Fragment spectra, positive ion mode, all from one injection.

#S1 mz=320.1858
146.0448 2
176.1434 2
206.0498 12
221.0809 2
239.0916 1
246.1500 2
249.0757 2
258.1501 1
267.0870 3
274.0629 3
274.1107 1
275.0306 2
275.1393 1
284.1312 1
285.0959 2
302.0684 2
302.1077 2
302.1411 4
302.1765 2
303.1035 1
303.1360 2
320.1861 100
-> Ion formula C18H26NO4+; adduct and structure open. This scan alone may not settle the call. Retention time: 160 s.

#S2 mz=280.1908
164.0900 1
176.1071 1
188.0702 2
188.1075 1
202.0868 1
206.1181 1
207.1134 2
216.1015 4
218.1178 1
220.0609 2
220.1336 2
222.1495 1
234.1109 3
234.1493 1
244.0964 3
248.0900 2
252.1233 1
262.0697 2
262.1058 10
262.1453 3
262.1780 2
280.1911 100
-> Ion formula probably C16H26NO3+. This scan alone may not settle the call. Retention time: 160 s.

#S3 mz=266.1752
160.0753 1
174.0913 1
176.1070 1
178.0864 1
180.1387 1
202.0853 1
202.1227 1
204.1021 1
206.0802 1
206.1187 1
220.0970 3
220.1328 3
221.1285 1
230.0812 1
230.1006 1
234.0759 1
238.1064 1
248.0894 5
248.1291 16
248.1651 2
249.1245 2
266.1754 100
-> Ion formula probably C15H24NO3+. Retention time: 163 s.

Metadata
Source given for the study: environmental samples
MS platform: Q Exactive
Preparation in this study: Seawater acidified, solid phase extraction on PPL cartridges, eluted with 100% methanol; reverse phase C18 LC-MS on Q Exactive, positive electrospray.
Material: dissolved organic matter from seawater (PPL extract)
Extract: solid phase extraction (PPL), methanol
Method: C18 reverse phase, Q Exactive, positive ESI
Data set: Lab ETNP 2017 and 2018
